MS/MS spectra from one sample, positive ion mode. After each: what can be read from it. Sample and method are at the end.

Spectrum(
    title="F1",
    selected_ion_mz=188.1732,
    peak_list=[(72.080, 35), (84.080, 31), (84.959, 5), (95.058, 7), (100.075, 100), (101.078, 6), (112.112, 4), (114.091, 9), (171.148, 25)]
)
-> [M+H]+ of C9H21N3O, probably N1-Acetylspermidine, CC(=O)NCCCNCCCCN. Class: Carboximidic acids and derivatives. tR 0.2 min.
Structure candidates for C9H21N3O [M+H]+, most likely first: N1-Acetylspermidine, CC(=O)NCCCNCCCCN: 87%; something else: 13%
Annotated peaks: 171.148 C9H19N2O+ (loss of NH3); 114.091 C6H12NO+ (loss of C3H10N2); 112.112 C7H14N+ (loss of C2H8N2O); 100.075 C5H10NO+ (loss of C4H12N2); 84.080 C5H10N+; 72.080 C4H10N+

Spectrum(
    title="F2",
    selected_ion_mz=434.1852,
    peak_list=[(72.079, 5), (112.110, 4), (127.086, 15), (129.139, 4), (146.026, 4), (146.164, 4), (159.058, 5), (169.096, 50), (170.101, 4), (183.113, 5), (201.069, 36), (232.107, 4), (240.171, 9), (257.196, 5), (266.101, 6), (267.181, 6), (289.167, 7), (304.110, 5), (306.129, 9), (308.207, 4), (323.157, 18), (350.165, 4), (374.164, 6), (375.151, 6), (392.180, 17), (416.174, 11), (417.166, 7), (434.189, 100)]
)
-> Best ion formula, uncertain: C17H32N5O4S2+. A better scan would help confirm this. tR 0.4 min.
Annotated peaks: 434.189 C17H32N5O4S2+ precursor; 416.174 C17H30N5O3S2+ (loss of H2O); 392.180 C15H30N5O3S2+ (loss of C2H2O); 375.151 C15H27N4O3S2+ (loss of C2H5NO); 374.164 C15H28N5O2S2+ (loss of C2H4O2); 323.157 C12H27N4O2S2+; 306.129 C12H24N3O2S2+; 266.101 C14H20NS2+; 257.196 C12H25N4O2+; 240.171 C12H22N3O2+; 232.107 C12H14N3O2+; 183.113 C9H15N2O2+; 169.096 C8H13N2O2+; 159.058 C6H11N2OS+; 146.164 C7H20N3+; 146.026 C5H8NO2S+; 129.139 C7H17N2+; 127.086 C6H11N2O+; 112.110 C7H14N+; 72.079 C4H10N+

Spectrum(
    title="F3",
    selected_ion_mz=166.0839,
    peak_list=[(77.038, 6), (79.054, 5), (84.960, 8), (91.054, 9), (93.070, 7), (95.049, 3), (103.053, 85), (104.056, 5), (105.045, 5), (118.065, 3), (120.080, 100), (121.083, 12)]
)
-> Ion C9H12NO2+, likely [M+H]+ of C9H11NO2; structure open. tR 0.5 min.
Structure candidates for C9H11NO2 [M+H]+, most likely first: Phenylalanine, NC(Cc1ccccc1)C(=O)O: 30%; something else: 70%
Annotated peaks: 120.080 C8H10N+ (loss of CH2O2); 103.053 C8H7+ (loss of CH5NO2); 93.070 C7H9+ (loss of C2H3NO2); 91.054 C7H7+ (loss of C2H5NO2); 79.054 C6H7+ (loss of C3H5NO2); 77.038 C6H5+ (loss of C3H7NO2)

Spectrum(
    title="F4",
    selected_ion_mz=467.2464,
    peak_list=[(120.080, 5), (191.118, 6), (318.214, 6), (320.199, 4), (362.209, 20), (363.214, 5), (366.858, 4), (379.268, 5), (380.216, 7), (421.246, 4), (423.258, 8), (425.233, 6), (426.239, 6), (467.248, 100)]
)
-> Ion C22H35N4O7+, likely [M+H]+ of C22H34N4O7; structure open. Class: Carboxylic acids and derivatives. A better scan would help confirm this. tR 2.6 min.
Structure candidates for C22H34N4O7 [M+H]+, most likely first: CC(=O)NC(CCCCN=c1ccn(CCCCC(NC(C)=O)C(=O)O)c(C)c1O)C(=O)O: 11%; something else: 89%
Annotated peaks: 467.248 C22H35N4O7+ precursor; 425.233 C20H33N4O6+ (loss of C2H2O); 423.258 C21H35N4O5+ (loss of CO2); 421.246 C21H33N4O5+ (loss of CH2O2); 380.216 C19H30N3O5+ (loss of C3H5NO2); 379.268 C20H35N4O3+ (loss of C2O4); 362.209 C19H28N3O4+; 191.118 C11H15N2O+; 120.080 C8H10N+

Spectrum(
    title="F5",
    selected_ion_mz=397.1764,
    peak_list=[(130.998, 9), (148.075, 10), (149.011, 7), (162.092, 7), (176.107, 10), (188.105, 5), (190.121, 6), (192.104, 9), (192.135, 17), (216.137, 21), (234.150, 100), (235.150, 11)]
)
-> Best ion formula, uncertain: C19H29N2O5S+. Class: Carboxylic acids and derivatives. A better scan would help confirm this. tR 3.6 min.
Annotated peaks: 216.137 C14H18NO+; 192.104 C8H18NO2S+; 190.121 C12H16NO+; 188.105 C12H14NO+; 176.107 C11H14NO+; 148.075 C9H10NO+; 130.998 C4H3O5+

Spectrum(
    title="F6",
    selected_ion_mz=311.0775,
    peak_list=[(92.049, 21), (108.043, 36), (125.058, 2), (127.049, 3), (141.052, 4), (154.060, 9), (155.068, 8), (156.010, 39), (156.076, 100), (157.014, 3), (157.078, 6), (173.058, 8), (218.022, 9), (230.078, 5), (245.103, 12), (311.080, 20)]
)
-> Best ion formula, uncertain: C12H15N4O4S+. A better scan would help confirm this. tR 3.9 min.
Annotated peaks: 311.080 C12H15N4O4S+ precursor; 245.103 C12H13N4O2+ (loss of H2O2S); 218.022 C6H8N3O4S+ (loss of C6H7N); 156.076 C6H10N3O2+; 156.010 C6H6NO2S+; 154.060 C6H8N3O2+; 108.043 C6H6NO+; 92.049 C6H6N+

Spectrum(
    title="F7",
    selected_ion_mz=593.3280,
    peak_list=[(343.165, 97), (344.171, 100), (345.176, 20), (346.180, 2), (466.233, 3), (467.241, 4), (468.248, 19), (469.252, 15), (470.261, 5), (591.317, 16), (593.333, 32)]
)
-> Ion C33H45N4O6+, likely [M+H]+ of C33H44N4O6; structure open. Class: Tetrapyrroles and derivatives. tR 4.1 min.
Structure candidates for C33H44N4O6 [M+H]+, most likely first: CCC1=C(C)C(=O)NC1CC1=NC(=Cc2[nH]c(CC3NC(=O)C(CC)C3C)c(C)c2CCC(=O)O)C(CCC(=O)O)=C1C (in silico): 12%; CCC=C(C)C(Cc1[nH]c(C=C2N=C(CC3NC(=O)C(C)=C3CC)C(C)=C2CCC(=O)O)c(CCC(=O)O)c1C)NC=O: 4%; something else: 84%
Annotated peaks: 593.333 C33H45N4O6+ precursor; 470.261 C26H36N3O5+; 469.252 C28H37O6+; 467.241 C28H35O6+

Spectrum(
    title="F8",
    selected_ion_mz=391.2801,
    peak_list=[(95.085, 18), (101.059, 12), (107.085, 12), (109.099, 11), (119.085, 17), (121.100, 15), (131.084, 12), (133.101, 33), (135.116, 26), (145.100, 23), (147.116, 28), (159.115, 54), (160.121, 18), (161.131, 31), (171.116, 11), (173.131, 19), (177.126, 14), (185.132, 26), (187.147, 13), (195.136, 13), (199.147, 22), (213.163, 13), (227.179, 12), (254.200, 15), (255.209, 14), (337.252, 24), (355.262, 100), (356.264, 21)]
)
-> Ion C24H39O4+, likely [M+H]+ of C24H38O4; structure open. Class: Steroids and steroid derivatives. tR 4.8 min.
Structure candidates, most likely first: CC(CCC(=O)O)C1CCC2C3CC(=O)C4CC(O)CCC4(C)C3CCC12C as [M+H]+: 16%; 3beta,7beta-Dihydroxychol-5-en-24-oic Acid, CC(CCC(=O)O)C1CCC2C3C(O)C=C4CC(O)CCC4(C)C3CCC12C as [M+H]+: 6%; Muricholic acid, CC(CCC(=O)O)C1CCC2C3C(O)C(O)C4CC(O)CCC4(C)C3CCC12C as [M+H-H2O]+: 4%; 12alpha-hydroxy-3-oxo-5beta-cholan-24-oate, CC(CCC(=O)O)C1CCC2C3CCC4CC(=O)CCC4(C)C3CC(O)C12C as [M+H]+: 4%; something else: 70%
Annotated peaks: 355.262 C24H35O2+ (loss of 2 H2O); 337.252 C24H33O+ (loss of 3 H2O); 255.209 C19H27+; 227.179 C17H23+; 213.163 C16H21+; 199.147 C15H19+; 195.136 C12H19O2+; 187.147 C14H19+; 185.132 C14H17+; 177.126 C12H17O+; 173.131 C13H17+; 171.116 C13H15+; 161.131 C12H17+; 159.115 C12H15+; 147.116 C11H15+; 145.100 C11H13+; 135.116 C10H15+; 133.101 C10H13+; 131.084 C10H11+; 121.100 C9H13+; 119.085 C9H11+; 109.099 C8H13+; 107.085 C8H11+; 101.059 C5H9O2+; 95.085 C7H11+

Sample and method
Source: Mus musculus
Acquired on: maXis
This injection: genotype: TH-Cre; material: cecal contents; time: day 10 final; treatment: activating DREADD virus with C21
Accession: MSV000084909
